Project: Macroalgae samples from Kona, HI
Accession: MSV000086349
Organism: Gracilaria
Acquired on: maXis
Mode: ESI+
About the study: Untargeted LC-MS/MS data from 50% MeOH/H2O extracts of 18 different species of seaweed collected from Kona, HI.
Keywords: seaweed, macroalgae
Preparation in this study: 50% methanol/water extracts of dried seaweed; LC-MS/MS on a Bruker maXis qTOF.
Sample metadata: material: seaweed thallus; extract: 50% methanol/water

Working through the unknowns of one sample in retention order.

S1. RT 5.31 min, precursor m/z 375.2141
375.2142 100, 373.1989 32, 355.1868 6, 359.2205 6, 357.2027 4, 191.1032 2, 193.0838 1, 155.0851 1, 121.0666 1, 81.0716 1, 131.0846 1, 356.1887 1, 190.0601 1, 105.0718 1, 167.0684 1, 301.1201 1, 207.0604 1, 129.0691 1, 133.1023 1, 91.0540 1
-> Ion C20H32NaO5+, likely [M+Na]+ of C20H32O5; structure open.

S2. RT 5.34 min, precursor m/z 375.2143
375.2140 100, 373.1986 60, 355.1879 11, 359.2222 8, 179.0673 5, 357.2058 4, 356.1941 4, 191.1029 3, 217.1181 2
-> Ion C20H32NaO5+, likely [M+Na]+ of C20H32O5; structure open.

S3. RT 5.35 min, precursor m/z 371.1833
371.1830 100 [precursor], 355.1877 46, 121.0645 37 [C8H9O+], 179.0686 28 [C8H12NaO3+ (C12H16O2 lost)], 129.0697 22 [C10H9+], 131.0857 20 [C10H11+], 91.0546 20 [C7H7+], 105.0706 19 [C8H9+], 151.1124 17 [C10H15O+], 133.0647 15 [C9H9O+], 369.1654 15, 109.0650 14 [C7H9O+], 149.0585 14 [C7H10NaO2+], 171.1169 14 [C13H15+], 173.0938 13 [C10H14NaO+ (C10H14O4 lost)], 137.0603 13 [C8H9O2+], 157.1004 13, 191.1067 11 [C12H15O2+ (C8H13NaO3 lost)], 147.0809 11 [C10H11O+], 155.0853 11 [C12H11+], 145.1004 11 [C11H13+], 93.0696 10 [C7H9+], 95.0505 10, 107.0499 10 [C7H7O+], 117.0714 10, 81.0341 10 [C5H5O+], 121.1007 10 [C9H13+], 135.0814 10 [C9H11O+], 159.1155 10, 95.0871 9, 133.1019 9 [C10H13+], 143.0873 9, 97.0668 9, 169.0991 9, 189.0901 9, 315.1964 9
-> Ion C20H28NaO5+, likely [M+Na]+ of C20H28O5; structure open.

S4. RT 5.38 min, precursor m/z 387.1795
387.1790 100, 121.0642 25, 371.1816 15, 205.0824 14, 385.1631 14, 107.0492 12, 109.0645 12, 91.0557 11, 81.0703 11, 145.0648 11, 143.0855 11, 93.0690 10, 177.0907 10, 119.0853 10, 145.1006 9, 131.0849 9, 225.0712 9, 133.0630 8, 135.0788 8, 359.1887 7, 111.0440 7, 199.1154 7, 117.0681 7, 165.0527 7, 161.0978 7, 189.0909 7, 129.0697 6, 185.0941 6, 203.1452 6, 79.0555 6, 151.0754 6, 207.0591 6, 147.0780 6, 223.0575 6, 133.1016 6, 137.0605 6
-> Ion formula probably C22H27O6+.

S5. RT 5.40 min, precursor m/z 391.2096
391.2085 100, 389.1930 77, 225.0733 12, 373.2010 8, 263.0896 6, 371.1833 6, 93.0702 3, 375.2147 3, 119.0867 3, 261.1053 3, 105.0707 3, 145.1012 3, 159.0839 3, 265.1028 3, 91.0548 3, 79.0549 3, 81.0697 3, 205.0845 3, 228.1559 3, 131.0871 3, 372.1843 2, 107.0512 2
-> Ion C20H32NaO6+, likely [M+Na]+ of C20H32O6; structure open.

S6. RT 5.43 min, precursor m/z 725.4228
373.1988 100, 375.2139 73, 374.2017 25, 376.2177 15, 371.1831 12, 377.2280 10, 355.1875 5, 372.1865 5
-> Tentative formulas, best first: C40H62NaO10+ (95% of fragment height); C37H61N2O12+ (100% of fragment height). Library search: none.

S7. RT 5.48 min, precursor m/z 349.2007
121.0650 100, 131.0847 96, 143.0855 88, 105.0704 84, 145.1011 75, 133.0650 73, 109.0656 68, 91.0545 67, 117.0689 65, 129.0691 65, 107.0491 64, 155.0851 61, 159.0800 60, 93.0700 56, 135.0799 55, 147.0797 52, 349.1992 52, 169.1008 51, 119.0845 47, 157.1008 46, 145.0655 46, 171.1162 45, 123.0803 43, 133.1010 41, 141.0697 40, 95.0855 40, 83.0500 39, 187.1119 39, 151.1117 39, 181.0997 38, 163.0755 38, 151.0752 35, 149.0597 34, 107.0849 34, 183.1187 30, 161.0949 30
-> Small ions: 169.1008 C13H13+, 157.1008 C12H13+, 155.0851 C12H11+, 145.1011 C11H13+, 143.0855 C11H11+, 141.0697 C11H9+, 133.1010 C10H13+, 121.0650 C8H9O+, 109.0656 C7H9O+, 107.0491 C7H7O+, 105.0704 C8H9+, 95.0855 C7H11+, 93.0700 C7H9+, 91.0545 C7H7+, 83.0500 C5H7O+. No formula scored well. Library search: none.

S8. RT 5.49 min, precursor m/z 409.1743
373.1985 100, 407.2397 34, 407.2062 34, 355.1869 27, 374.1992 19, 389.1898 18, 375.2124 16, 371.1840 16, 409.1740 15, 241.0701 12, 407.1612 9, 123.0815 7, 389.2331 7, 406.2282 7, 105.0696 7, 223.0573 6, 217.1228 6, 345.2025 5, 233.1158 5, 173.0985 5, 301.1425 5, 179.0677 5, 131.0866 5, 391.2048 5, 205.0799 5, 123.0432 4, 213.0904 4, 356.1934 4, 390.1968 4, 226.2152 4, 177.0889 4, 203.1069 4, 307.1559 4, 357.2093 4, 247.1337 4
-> Losses from the precursor: HCl to 373.1985. Small ions: 105.0696 C8H9+. No formula scored well. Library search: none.

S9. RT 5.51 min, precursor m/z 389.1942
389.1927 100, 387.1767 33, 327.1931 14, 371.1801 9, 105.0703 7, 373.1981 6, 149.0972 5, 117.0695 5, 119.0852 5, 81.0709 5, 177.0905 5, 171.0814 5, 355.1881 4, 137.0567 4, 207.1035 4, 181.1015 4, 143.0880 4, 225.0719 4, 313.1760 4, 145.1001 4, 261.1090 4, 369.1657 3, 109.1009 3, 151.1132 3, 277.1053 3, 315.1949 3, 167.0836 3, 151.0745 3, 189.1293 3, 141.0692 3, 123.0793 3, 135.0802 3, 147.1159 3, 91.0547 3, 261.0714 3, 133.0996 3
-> Ion C20H30NaO6+, likely [M+Na]+ of C20H30O6; structure open.

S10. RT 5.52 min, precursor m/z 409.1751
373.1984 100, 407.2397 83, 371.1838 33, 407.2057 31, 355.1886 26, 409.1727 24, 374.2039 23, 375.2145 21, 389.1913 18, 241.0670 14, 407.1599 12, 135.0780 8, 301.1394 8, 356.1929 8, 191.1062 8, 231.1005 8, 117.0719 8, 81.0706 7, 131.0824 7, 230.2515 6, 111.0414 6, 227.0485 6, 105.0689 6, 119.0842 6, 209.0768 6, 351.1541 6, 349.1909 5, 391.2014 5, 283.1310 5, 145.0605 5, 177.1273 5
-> Losses from the precursor: HCl to 373.1984. Small ions: 145.0605 C5H9N2O3+, 81.0706 C6H9+. No formula scored well. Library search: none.

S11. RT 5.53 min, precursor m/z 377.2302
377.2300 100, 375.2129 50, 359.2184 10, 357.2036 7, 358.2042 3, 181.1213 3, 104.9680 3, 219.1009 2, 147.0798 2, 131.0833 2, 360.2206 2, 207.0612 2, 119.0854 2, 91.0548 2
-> Ion C20H34NaO5+, likely [M+Na]+ of C20H34O5; structure open.

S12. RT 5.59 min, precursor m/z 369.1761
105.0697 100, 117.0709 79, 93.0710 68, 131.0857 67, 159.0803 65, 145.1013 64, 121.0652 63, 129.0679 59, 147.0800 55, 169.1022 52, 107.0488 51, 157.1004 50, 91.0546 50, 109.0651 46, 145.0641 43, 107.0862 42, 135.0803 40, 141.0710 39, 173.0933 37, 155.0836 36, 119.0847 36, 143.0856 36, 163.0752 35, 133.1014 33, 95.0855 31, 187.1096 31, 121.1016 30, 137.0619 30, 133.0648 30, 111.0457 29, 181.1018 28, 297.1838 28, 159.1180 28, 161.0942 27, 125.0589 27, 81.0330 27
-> Small ions: 145.1013 C11H13+, 143.0856 C11H11+, 133.1014 C10H13+, 131.0857 C10H11+, 121.1016 C9H13+, 121.0652 C8H9O+, 109.0651 C7H9O+, 107.0862 C8H11+, 105.0697 C8H9+, 95.0855 C7H11+, 91.0546 C7H7+. No formula scored well. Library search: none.

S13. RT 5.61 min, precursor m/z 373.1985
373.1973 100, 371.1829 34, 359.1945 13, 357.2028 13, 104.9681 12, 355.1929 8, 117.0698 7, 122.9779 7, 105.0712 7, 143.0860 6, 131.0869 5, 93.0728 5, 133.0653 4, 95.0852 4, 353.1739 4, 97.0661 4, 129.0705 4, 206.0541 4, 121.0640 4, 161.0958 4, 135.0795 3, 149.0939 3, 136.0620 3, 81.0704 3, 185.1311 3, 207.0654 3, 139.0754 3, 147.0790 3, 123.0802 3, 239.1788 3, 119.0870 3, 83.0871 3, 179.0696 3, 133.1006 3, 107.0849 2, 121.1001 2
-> The ion is C20H30NaO5+.

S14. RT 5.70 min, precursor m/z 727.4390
375.2141 100 [C20H32NaO5+], 373.1986 32 [C20H30NaO5+], 376.2177 22, 377.2285 17 [C29H29+], 374.2023 8, 357.2039 3, 378.2330 3
-> Ion formula probably C40H64NaO10+.

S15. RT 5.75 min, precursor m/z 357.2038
357.2034 100 [precursor], 339.1923 85 [C20H28NaO3+ (H2O lost)], 355.1899 42, 340.1960 15, 321.1829 12, 143.0848 10 [C11H11+], 129.0706 8 [C10H9+], 231.1003 8 [C12H16NaO3+ (C8H14O lost)], 105.0697 7 [C8H9+], 145.1004 7, 173.0923 7, 95.0853 6 [C7H11+], 131.0840 6, 179.0659 6, 229.1182 6, 135.0800 6 [C9H11O+], 337.1777 5, 159.1171 5 [C12H15+ (C8H15NaO4 lost)], 169.0994 5, 91.0568 4, 155.0862 4 [C12H11+], 79.0544 4 [C6H7+], 107.0882 4, 81.0707 4 [C6H9+], 107.0490 4 [C7H7O+], 117.0719 4, 133.0655 4 [C9H9O+], 133.1017 4 [C10H13+], 322.1819 4, 147.0820 4, 157.1005 4 [C12H13+], 189.1272 4 [C13H17O+ (C7H13NaO3 lost)], 341.1893 4, 144.0897 3
-> Ion C20H30NaO4+, likely [M+Na]+ of C20H30O4; structure open.
